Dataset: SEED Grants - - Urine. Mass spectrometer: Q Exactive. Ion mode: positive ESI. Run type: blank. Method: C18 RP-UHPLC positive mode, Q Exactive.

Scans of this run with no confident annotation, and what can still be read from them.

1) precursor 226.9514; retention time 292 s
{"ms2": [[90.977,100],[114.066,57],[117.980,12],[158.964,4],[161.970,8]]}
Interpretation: Reads as inorganic or metal-containing ion. (p = 0.80)

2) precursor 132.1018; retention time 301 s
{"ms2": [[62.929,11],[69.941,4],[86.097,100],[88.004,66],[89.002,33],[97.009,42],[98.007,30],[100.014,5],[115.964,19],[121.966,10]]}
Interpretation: Ion C6H14NO2+, likely [M+H]+ of C6H13NO2; structure open. Much of the strong signal is not assigned to this ion.

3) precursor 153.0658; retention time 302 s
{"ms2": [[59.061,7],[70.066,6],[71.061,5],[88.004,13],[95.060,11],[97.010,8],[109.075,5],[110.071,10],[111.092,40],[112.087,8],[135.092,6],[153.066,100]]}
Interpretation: Composition C7H9N2O2+; not identified further. A better scan would help confirm this.

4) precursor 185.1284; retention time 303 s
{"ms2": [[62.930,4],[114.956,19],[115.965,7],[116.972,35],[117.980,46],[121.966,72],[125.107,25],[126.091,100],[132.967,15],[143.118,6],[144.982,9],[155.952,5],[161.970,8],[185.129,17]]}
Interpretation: Ion C9H17N2O2+, likely [M+H]+ of C9H16N2O2; structure open. Much of the strong signal is not assigned to this ion.

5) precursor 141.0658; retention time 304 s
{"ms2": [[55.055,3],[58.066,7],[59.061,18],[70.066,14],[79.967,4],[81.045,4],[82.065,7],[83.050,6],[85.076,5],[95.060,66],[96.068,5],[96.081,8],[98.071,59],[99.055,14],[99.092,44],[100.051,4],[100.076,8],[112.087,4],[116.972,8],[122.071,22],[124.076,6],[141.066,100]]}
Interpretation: Ion C6H9N2O2+, likely [M+H]+ of C6H8N2O2; structure open.

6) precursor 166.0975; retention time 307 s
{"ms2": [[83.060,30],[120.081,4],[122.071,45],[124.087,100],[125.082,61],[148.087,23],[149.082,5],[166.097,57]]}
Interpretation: Ion C8H12N3O+, likely [M+H]+ of C8H11N3O; structure open. (p = 0.88).
Ranked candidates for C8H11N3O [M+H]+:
- N-[(2-methylpyrimidin-4-yl)methyl]acetamide, CC(=O)NCc1ccnc(C)n1 5%
- CC(=O)Cc1cnc(C)nc1N (in silico) 5%
- Cc1ncc(CCC=O)c(N)n1 (in silico) 3%
- something else 87%
Annotated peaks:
- 83.060 = C4H7N2+ loss of C4H5NO
- 122.071 = C6H8N3+ loss of C2H4O
- 124.087 = C6H10N3+ loss of C2H2O
- 148.087 = C8H10N3+ loss of H2O
- 166.097 = C8H12N3O+ (precursor)

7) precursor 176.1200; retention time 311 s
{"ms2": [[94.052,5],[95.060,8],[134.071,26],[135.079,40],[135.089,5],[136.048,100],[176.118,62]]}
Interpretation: Ion C10H14N3+, likely [M+H]+ of C10H13N3; structure open.

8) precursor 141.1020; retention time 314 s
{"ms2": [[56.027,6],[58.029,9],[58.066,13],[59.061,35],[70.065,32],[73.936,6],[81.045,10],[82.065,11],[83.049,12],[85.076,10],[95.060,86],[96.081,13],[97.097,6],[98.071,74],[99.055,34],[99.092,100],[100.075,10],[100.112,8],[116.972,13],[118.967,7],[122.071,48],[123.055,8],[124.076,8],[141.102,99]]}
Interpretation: Ion C7H13N2O+, likely [M+H]+ of C7H12N2O; structure open. (p = 0.72).
Annotated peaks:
- 58.029 = C2H4NO+ loss of C5H9N
- 58.066 = C3H8N+ loss of C4H5NO
- 59.061 = C2H7N2+ loss of C5H6O
- 70.065 = C4H8N+ loss of C3H5NO
- 81.045 = C4H5N2+ loss of C3H8O
- 82.065 = C5H8N+ loss of C2H5NO
- 83.049 = C5H7O+ loss of C2H6N2
- 85.076 = C4H9N2+ loss of C3H4O
- 95.060 = C5H7N2+ loss of C2H6O
- 96.081 = C6H10N+ loss of CH3NO
- 99.055 = C4H7N2O+ loss of C3H6
- 99.092 = C5H11N2+ loss of C2H2O
- 141.102 = C7H13N2O+ (precursor)

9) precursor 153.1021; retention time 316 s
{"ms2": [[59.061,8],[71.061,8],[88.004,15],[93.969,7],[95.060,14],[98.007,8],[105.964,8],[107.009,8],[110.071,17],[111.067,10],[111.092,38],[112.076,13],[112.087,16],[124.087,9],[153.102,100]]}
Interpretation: Ion formula probably C8H13N2O+. A better scan would help confirm this. (p = 0.73).
Annotated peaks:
- 59.061 = C2H7N2+ loss of C6H6O
- 71.061 = C3H7N2+ loss of C5H6O
- 95.060 = C5H7N2+ loss of C3H6O
- 111.092 = C6H11N2+ loss of C2H2O
- 112.076 = C6H10NO+ loss of C2H3N
- 153.102 = C8H13N2O+ (precursor)

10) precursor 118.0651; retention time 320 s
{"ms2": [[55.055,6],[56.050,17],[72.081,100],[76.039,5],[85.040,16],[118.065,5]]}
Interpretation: Ion formula probably C8H8N+. A better scan would help confirm this. Much of the strong signal is not assigned to this ion.

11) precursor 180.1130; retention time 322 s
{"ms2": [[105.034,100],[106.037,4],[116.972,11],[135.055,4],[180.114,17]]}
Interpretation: Ion C9H14N3O+, likely [M+H]+ of C9H13N3O; structure open. (p = 0.84).
Annotated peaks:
- 105.034 = C7H5O+ loss of C2H9N3
- 135.055 = C7H7N2O+ loss of C2H7N
- 180.114 = C9H14N3O+ (precursor)

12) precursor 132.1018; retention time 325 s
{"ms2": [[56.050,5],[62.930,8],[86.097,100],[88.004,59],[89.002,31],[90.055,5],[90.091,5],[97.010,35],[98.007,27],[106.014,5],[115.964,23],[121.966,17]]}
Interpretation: Ion C6H14NO2+, likely [M+H]+ of C6H13NO2; structure open. Much of the strong signal is not assigned to this ion.

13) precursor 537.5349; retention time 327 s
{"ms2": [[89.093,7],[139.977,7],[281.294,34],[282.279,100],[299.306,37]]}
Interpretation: [M+H]+ of C34H68N2O2; a weak lead is N-[2-(hexadecanoylamino)ethyl]hexadecanamide, CCCCCCCCCCCCCCCC(=O)NCCNC(=O)CCCCCCCCCCCCCCC or something close to it. Class: Fatty Acyls. (p = 0.58).
Ranked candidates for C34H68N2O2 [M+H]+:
- N-[2-(hexadecanoylamino)ethyl]hexadecanamide, CCCCCCCCCCCCCCCC(=O)NCCNC(=O)CCCCCCCCCCCCCCC 58%
- 2-hexyl-N-[2-(2-hexyldecanoylamino)ethyl]decanamide, CCCCCCCCC(CCCCCC)C(=O)NCCNC(=O)C(CCCCCC)CCCCCCCC 4%
- something else 38%
Annotated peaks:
- 282.279 = C18H36NO+
- 299.306 = C18H39N2O+

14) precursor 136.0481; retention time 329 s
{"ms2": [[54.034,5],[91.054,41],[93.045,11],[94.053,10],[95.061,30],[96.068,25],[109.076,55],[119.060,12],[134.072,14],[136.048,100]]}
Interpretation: By mass alone: 54.034 C3H4N+.

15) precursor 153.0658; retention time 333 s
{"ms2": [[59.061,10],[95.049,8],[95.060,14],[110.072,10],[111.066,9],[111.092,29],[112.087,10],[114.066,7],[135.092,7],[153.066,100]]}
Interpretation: Composition C7H9N2O2+; not identified further. A better scan would help confirm this.

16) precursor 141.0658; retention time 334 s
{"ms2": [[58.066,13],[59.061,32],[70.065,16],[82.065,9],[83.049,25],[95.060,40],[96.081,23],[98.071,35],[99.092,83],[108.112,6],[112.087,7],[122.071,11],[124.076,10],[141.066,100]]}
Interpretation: Ion C6H9N2O2+, likely [M+H]+ of C6H8N2O2; structure open.
